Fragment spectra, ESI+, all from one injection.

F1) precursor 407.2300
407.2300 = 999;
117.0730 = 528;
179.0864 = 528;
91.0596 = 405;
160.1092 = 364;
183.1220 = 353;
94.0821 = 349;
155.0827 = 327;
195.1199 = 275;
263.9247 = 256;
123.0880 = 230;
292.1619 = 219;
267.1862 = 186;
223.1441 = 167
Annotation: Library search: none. No formula scored well. Low-mass fragments fit 160.1092 C6H14N3O2+, 155.0827 C7H11N2O2+. Retention time: 2.5 min.

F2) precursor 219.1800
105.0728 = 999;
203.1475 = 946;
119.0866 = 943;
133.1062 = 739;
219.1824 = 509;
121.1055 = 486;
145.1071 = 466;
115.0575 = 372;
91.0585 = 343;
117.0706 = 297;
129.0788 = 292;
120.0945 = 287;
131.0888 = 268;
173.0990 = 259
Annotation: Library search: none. No formula scored well. Retention time: 2.2 min.

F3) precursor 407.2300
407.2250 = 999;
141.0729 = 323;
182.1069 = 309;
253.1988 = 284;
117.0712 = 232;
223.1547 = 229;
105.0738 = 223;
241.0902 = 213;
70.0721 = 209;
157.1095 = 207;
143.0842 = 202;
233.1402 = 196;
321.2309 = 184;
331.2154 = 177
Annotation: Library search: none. No formula scored well. Low-mass fragments fit 157.1095 C6H13N4O+, 117.0712 C9H9+. Retention time: 2.5 min.

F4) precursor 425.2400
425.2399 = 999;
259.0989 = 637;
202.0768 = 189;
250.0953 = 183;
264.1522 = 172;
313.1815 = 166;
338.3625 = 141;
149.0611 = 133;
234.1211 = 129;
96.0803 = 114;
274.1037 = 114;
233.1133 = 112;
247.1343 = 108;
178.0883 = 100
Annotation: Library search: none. No formula scored well. Retention time: 2.4 min.

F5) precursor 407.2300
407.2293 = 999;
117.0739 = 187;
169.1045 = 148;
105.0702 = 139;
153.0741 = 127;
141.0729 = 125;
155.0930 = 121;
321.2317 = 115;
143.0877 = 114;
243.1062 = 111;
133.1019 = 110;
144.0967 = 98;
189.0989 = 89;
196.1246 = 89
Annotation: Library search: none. No formula scored well. Low-mass fragments fit 133.1019 C10H13+, 105.0702 C8H9+. Retention time: 2.5 min.

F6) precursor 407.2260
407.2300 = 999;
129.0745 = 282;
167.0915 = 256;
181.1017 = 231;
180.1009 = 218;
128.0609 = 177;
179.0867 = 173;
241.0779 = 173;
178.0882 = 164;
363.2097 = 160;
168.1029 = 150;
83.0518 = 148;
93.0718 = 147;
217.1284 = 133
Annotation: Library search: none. No formula scored well. Retention time: 2.5 min.

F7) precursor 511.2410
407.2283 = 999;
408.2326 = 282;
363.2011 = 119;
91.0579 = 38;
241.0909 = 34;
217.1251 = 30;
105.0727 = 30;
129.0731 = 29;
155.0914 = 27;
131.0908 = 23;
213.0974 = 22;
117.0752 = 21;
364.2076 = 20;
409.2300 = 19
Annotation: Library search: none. Tentative formulas, best first: C26H39O8S+ (75% of fragment height). Retention time: 2.5 min.

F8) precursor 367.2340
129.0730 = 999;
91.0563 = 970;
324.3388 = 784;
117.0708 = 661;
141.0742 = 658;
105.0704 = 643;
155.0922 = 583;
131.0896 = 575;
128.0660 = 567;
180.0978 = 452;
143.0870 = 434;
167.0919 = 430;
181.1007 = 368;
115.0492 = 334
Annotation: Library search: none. No formula scored well. Low-mass fragments fit 143.0870 C11H11+, 117.0708 C9H9+, 105.0704 C8H9+. Retention time: 2.4 min.

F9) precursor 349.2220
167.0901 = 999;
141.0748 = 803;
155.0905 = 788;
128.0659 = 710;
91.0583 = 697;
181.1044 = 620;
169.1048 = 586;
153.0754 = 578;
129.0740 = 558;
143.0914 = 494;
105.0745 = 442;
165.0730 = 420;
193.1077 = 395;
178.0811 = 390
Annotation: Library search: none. Tentative formulas, best first: C21H33O2S+ (49% of fragment height). Retention time: 2.3 min.

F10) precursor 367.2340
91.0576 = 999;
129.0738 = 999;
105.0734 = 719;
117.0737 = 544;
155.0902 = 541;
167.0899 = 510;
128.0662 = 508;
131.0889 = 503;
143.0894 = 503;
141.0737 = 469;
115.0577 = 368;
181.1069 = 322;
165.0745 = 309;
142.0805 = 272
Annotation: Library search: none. Tentative formulas, best first: C21H35O3S+ (79% of fragment height). Retention time: 2.3 min.

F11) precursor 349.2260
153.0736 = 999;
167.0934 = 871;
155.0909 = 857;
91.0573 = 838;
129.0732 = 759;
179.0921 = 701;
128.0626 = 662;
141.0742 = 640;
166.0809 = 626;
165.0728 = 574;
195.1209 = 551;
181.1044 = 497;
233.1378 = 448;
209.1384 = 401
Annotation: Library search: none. No formula scored well. Retention time: 2.4 min.

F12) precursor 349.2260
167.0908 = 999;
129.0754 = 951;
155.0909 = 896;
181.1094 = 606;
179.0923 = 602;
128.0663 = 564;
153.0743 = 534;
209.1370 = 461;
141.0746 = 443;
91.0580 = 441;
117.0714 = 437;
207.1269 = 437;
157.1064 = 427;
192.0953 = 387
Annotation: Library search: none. No formula scored well. Low-mass fragments fit 117.0714 C9H9+. Retention time: 2.4 min.

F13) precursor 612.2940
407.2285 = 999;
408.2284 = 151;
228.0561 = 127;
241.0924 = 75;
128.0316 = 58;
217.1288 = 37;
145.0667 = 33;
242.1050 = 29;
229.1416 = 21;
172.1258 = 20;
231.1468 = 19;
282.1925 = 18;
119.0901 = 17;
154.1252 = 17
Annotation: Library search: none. Tentative formulas, best first: C34H41F3N3O2S+ (94% of fragment height). Retention time: 2.4 min.

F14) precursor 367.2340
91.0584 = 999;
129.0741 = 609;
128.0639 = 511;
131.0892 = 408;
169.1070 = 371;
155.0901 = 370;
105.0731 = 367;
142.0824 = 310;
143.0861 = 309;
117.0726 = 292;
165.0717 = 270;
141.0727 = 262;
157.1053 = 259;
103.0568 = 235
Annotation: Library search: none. No formula scored well. Low-mass fragments fit 165.0717 C13H9+, 143.0861 C11H11+. Retention time: 2.4 min.

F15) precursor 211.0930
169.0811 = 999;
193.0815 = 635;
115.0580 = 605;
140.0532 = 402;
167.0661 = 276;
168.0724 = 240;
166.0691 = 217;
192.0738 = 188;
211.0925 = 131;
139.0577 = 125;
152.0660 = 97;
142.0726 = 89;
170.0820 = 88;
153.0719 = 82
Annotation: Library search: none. No formula scored well. Precursor loses H2O to 193.0815, C2H2O to 169.0811. Retention time: 2.5 min.

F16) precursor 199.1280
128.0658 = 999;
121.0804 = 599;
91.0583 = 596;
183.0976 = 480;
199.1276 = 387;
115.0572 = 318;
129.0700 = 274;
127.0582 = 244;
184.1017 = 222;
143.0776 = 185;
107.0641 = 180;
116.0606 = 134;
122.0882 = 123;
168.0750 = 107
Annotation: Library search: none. Tentative formulas, best first: C10H19N2S+ (45% of fragment height). Precursor loses C6H6 to 121.0804. Retention time: 2.3 min.

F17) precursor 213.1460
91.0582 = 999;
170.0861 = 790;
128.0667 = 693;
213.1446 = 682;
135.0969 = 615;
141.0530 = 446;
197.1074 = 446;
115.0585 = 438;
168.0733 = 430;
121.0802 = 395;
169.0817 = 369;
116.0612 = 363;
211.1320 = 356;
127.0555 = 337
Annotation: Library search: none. No formula scored well. Retention time: 2.5 min.

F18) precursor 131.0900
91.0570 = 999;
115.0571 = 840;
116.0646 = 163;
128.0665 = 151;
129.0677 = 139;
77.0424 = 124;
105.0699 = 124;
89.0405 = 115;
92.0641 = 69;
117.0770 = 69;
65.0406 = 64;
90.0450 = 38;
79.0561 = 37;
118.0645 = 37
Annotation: Ion formula probably C7H15S+. Retention time: 2.3 min.

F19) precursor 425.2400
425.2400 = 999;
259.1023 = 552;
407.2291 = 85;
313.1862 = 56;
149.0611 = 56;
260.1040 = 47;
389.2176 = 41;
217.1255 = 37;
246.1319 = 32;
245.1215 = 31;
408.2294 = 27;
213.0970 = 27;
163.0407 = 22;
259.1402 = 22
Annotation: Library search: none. Tentative formulas, best first: C18H34N4NaO6+ (72% of fragment height). Precursor loses H2O to 407.2291. Retention time: 2.3 min.

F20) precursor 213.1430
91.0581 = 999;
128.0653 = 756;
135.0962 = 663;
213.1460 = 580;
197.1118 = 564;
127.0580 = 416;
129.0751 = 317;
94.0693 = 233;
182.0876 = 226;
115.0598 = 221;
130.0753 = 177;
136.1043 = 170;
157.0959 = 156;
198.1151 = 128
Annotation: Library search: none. No formula scored well. Precursor loses C6H6 to 135.0962. Retention time: 2.4 min.

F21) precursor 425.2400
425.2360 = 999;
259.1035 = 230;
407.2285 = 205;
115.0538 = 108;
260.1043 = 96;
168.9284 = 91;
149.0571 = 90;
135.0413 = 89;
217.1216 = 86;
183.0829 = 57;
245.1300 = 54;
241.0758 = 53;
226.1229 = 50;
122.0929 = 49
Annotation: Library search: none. No formula scored well. Precursor loses H2O to 407.2285. Retention time: 2.2 min.

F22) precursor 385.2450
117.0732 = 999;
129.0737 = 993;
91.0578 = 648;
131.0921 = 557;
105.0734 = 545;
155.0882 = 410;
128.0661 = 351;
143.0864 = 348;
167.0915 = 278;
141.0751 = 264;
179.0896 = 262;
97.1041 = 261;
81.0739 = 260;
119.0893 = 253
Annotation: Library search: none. No formula scored well. Low-mass fragments fit 143.0864 C11H11+. Retention time: 2.4 min.

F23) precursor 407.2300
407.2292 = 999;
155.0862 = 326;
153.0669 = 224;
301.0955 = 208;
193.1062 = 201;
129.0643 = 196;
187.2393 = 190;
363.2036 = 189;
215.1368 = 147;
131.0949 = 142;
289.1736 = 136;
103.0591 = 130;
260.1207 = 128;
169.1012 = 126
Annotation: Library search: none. No formula scored well. Low-mass fragments fit 155.0862 C12H11+, 153.0669 C7H9N2O2+. Retention time: 2.5 min.

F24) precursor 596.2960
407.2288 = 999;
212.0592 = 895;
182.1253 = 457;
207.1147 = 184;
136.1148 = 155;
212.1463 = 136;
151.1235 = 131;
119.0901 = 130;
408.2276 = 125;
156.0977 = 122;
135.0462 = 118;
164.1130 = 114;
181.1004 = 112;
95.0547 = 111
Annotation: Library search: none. No formula scored well. Low-mass fragments fit 151.1235 C9H15N2+. Retention time: 2.2 min.

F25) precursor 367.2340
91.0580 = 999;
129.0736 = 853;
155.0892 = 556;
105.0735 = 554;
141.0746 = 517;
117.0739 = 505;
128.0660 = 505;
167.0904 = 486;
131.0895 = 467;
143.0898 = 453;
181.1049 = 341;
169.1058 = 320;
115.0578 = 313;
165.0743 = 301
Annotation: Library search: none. Tentative formulas, best first: C21H35O3S+ (92% of fragment height). If C21H35O3S+: fragments: 181.1049 C11H17S+, 169.1058 C10H17S+, 167.0904 C10H15S+, 165.0743 C10H13S+, 155.0892 C9H15S+, 143.0898 C8H15S+, 141.0746 C8H13S+, 131.0895 C7H15S+, 129.0736 C7H13S+, 117.0739 C6H13S+, 115.0578 C6H11S+, 105.0735 C5H13S+, 91.0580 C4H11S+. Retention time: 2.3 min.

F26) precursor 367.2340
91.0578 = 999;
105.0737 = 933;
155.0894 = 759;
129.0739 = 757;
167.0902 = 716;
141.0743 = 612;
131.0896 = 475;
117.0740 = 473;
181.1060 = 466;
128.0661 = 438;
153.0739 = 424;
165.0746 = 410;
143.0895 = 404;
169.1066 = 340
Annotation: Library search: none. Tentative formulas, best first: C21H35O3S+ (84% of fragment height). If C21H35O3S+: fragment formulas: 181.1060 C11H17S+, 169.1066 C10H17S+, 167.0902 C10H15S+, 165.0746 C10H13S+, 155.0894 C9H15S+, 153.0739 C9H13S+, 143.0895 C8H15S+, 141.0743 C8H13S+, 131.0896 C7H15S+, 129.0739 C7H13S+, 117.0740 C6H13S+, 105.0737 C5H13S+, 91.0578 C4H11S+. Retention time: 2.5 min.

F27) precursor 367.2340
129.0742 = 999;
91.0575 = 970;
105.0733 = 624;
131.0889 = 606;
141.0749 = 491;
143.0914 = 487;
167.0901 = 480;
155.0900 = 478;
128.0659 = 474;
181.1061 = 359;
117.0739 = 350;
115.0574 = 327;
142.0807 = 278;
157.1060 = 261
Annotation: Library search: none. Tentative formulas, best first: C21H35O3S+ (76% of fragment height). If C21H35O3S+: fragments: 181.1061 C11H17S+, 167.0901 C10H15S+, 157.1060 C9H17S+, 155.0900 C9H15S+, 141.0749 C8H13S+, 131.0889 C7H15S+, 129.0742 C7H13S+, 117.0739 C6H13S+, 105.0733 C5H13S+, 91.0575 C4H11S+. Retention time: 2.3 min.

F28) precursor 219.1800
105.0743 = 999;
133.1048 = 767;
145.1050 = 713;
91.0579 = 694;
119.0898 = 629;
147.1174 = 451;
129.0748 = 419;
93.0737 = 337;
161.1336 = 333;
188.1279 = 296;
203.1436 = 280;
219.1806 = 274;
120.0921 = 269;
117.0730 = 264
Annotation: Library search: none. No formula scored well. Retention time: 2.2 min.

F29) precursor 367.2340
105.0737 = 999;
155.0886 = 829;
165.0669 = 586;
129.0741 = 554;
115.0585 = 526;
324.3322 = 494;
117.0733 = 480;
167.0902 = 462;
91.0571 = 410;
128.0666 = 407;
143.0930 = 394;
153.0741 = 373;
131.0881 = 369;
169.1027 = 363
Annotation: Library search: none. No formula scored well. Low-mass fragments fit 143.0930 C5H11N4O+. Retention time: 2.4 min.

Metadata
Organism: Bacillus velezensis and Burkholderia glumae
Mass spectrometer: Xevo G2 Q-Tof
Preparation in this study: Extracts from agar cultures analysed by LC-MS on a Xevo G2 Q-Tof, centroid data; three injections per sample.
Treatment: co-culture with B. glumae
Setting: interaction zone
Study: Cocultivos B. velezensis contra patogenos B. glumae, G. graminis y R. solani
Tags: coculture
